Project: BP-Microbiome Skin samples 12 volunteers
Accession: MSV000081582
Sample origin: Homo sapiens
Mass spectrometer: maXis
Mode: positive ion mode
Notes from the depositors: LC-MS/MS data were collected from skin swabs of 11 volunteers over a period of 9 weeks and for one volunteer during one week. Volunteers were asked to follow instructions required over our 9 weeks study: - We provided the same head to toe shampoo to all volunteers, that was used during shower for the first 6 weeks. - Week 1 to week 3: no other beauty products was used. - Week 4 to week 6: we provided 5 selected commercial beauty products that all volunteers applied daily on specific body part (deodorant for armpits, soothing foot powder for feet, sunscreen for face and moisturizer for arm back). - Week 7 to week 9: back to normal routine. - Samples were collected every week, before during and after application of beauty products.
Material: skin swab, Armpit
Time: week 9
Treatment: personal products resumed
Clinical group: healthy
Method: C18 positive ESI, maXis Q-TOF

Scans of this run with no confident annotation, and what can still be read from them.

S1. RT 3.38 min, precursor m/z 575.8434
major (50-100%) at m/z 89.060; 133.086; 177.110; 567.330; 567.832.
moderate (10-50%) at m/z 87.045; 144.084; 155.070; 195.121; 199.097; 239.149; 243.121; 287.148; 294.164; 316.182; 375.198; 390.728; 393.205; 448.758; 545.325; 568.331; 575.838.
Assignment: Small ions: 89.060 C4H9O2+, 87.045 C4H7O2+. No confident formula. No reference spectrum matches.

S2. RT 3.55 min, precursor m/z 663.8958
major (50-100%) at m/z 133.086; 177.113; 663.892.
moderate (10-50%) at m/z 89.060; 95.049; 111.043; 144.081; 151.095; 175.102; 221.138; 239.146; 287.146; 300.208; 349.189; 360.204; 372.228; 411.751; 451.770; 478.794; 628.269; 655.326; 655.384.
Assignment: Small ions: 144.081 C10H10N+, 89.060 C4H9O2+. No confident formula. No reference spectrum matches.

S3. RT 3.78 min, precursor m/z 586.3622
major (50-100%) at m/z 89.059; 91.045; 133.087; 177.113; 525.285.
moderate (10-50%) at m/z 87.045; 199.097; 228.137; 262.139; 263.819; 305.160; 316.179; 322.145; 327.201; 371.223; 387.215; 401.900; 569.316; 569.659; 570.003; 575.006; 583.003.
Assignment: Small ions: 89.059 C4H9O2+, 87.045 C4H7O2+. No confident formula. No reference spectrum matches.

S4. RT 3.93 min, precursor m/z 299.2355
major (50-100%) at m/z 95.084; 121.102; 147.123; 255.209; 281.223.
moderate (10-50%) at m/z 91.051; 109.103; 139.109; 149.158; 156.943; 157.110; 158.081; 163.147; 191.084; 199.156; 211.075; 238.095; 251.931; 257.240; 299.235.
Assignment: Neutral losses: H2O to 281.223. Small ions: 121.102 C9H13+. No confident formula. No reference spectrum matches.

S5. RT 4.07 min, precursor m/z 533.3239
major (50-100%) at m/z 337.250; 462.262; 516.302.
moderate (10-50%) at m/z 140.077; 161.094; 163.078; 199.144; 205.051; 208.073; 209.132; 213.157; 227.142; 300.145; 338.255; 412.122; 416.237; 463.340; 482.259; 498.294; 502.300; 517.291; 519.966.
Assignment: Tentatively Taurocholic acid, CC(CCC(=O)NCCS(=O)(=O)O)C1CCC2C3C(O)CC4CC(O)CCC4(C)C3CC(O)C12C or a related isomer (C26H45NO7S, [M+NH4]+). Estimated probability 0.58.
Peak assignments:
- 163.078 = C7H15O2S+
- 199.144 = C10H19N2O2+
- 205.051 = C11H9O4+
- 227.142 = C16H19O+
- 338.255 = C16H36NO6+
- 463.340 = C23H47N2O7+
- 516.302 = C26H46NO7S+
- 517.291 = C25H45N2O7S+

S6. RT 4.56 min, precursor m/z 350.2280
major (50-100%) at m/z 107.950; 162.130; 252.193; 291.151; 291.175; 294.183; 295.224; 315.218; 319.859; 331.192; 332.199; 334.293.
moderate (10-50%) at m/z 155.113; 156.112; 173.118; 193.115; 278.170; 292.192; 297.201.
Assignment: Tentative composition C18H33NNaO4+. Another ion of the same compound would help confirm this.

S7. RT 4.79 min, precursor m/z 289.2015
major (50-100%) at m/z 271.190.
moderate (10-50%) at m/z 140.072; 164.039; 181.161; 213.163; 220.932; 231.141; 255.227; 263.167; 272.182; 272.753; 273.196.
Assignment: Tentative composition C15H29O5+. Another ion of the same compound would help confirm this. Some main peaks are unassigned, so the spectrum may be mixed.

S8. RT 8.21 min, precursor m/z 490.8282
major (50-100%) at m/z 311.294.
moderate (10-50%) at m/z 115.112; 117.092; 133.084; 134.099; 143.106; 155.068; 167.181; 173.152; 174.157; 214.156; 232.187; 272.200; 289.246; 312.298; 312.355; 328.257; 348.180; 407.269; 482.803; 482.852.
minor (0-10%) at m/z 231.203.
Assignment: No confident formula. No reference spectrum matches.

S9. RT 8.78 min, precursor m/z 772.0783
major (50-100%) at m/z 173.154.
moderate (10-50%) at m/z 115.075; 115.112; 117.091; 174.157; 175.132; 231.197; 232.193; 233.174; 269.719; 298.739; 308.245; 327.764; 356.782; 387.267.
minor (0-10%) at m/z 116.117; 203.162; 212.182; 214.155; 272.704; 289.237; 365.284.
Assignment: No confident formula. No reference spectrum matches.

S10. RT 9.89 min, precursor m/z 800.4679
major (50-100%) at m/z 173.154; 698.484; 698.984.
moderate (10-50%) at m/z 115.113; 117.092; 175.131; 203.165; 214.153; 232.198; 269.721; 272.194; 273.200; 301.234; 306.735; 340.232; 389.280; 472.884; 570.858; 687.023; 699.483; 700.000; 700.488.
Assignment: Small ions: 117.092 C6H13O2+, 115.113 C7H15O+. No confident formula. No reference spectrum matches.
